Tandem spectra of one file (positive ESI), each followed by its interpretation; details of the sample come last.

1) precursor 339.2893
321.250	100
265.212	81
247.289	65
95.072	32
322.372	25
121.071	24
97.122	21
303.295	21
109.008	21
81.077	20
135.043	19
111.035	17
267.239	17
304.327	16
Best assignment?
Tentative composition C21H39O3+. This scan alone may not settle the call. Some main peaks are unassigned, so the spectrum may be mixed. Retention 2545 s.

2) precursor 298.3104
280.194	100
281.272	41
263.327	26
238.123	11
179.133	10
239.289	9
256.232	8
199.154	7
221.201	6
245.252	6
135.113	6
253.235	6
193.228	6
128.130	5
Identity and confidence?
Tentative composition C19H40NO+. Retention 2532 s.

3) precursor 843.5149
505.233	100	C25H39NaO7P+
459.249	50	C21H41NaO7P+
407.256	40
339.290	35	C21H39O3+
385.274	23	C25H37O3+
120.966	15
361.272	6	C21H38NaO3+
843.507	4	C46H77NaO10P+ precursor
487.222	4
Annotation?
Tentative composition C46H77NaO10P+. Retention 2516 s.

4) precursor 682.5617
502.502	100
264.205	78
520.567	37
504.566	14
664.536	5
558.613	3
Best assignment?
Likely inorganic or metal-containing ion. This scan alone may not settle the call. Retention 2515 s.

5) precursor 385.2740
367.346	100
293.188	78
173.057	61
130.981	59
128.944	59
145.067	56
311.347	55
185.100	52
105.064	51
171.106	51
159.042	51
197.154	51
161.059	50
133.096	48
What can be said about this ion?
Tentative composition C25H37O3+. Some main peaks are unassigned, so the spectrum may be mixed. Retention 2528 s.

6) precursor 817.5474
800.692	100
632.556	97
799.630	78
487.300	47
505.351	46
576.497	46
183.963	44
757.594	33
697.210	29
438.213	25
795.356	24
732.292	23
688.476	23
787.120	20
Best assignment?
Tentative composition C48H73N4O7+. This ion alone may not settle the call. Retention 2537 s.

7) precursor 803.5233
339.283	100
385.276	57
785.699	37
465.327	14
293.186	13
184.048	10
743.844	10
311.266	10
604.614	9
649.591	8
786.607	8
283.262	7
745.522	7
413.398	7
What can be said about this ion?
Tentative composition C46H76O9P+. Retention 2531 s.

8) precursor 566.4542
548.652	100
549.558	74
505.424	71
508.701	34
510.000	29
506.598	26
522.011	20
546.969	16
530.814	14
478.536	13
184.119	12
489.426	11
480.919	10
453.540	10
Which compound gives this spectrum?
Composition C30H65NO6P+; not identified further. This scan alone may not settle the call. Some main peaks are unassigned, so the spectrum may be mixed. Retention 2521 s.

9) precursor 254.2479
254.248	100	C16H32NO+ precursor
219.211	25	C16H27+ loss of H2O + NH3
237.222	25	C16H29O+ loss of NH3
135.117	5	C10H15+
114.091	5	C6H12NO+
149.133	5
128.107	5	C7H14NO+
97.101	4	C7H13+
163.149	4
123.117	3	C9H15+
121.101	3	C9H13+
109.101	3	C8H13+
142.123	3	C8H16NO+
95.085	3	C7H11+
What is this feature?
A weak lead: FA 16:1 amide, C16H31NO, [M+H]+. Retention 2528 s.

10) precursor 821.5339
339.254	100	C20H35O4+
385.269	48
586.398	42	C32H59O7P+•
803.589	31
483.336	20
649.587	18
723.671	13
482.437	12
762.750	11
604.406	10
460.397	9
382.209	8
386.221	7
508.325	6
Best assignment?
Ion C46H78O10P+, likely [M+H]+ of C46H77O10P; structure open. This scan alone may not settle the call. Retention 2534 s.

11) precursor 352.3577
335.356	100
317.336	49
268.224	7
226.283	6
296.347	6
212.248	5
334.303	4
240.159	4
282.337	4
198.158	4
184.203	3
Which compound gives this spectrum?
Tentative composition C23H46NO+. Retention 2520 s.

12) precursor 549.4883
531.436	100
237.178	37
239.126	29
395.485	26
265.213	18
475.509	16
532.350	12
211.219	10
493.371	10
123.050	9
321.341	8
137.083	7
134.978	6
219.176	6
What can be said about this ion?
Composition C35H65O4+; not identified further. This scan alone may not settle the call. Retention 2527 s.

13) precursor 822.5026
587.346	100	C34H48N2NaO5+
605.354	48
586.359	47	C31H51N2NaO7+•
767.483	44	C45H66N3NaO6+•
604.404	22
368.200	22
386.224	16	C25H28N3O+
369.167	12
766.642	11
382.189	9	C23H25N3NaO+
325.174	8	C14H26N2NaO5+
387.228	8
383.209	7	C24H28N2NaO+
589.467	6
What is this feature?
Ion C48H69N3NaO7+, likely [M+Na]+ of C48H69N3O7; structure open. This scan alone may not settle the call. Retention 2543 s.
Ranked candidates for C48H69N3O7 [M+Na]+: CC(C)(C)c1cc(Cn2c(=O)n(Cc3cc(C(C)(C)C)c(O)c(C(C)(C)C)c3)c(=O)n(Cc3cc(C(C)(C)C)c(O)c(C(C)(C)CO)c3)c2=O)cc(C(C)(C)C)c1O (in silico): 0.05; CC(C)(C)c1cc(Cn2c(=O)n(Cc3cc(C(C)(C)C)c(O)c(C(C)(C)C)c3)c(=O)n(C(O)c3cc(C(C)(C)C)c(O)c(C(C)(C)C)c3)c2=O)cc(C(C)(C)C)c1O (in silico): 0.03; CC(C)(C)c1cc(Cn2c(=O)n(Cc3cc(C(C)(C)C)c(O)c(C(C)(C)C)c3)c(=O)n(Cc3cc(C(C)(C)C)c(O)c(C(C)(C)C)c3O)c2=O)cc(C(C)(C)C)c1O (in silico): 0.03; none of these: 0.89

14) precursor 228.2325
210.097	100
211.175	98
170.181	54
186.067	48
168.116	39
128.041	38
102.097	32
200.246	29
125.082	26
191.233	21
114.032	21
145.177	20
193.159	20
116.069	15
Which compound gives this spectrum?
Tentative composition C14H30NO+. This scan alone may not settle the call. Some main peaks are unassigned, so the spectrum may be mixed. Retention 2512 s.

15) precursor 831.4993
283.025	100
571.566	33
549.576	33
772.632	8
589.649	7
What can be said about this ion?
Tentative composition C48H72NaO10+. This scan alone may not settle the call. Retention 2536 s.

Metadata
Organism: Homo sapiens
Acquired on: LTQ Orbitrap Velos
Material: Calu-3 2B4 cells
Time: 12 hours
Treatment: mock infection
Method: lipidomics, positive mode
Title: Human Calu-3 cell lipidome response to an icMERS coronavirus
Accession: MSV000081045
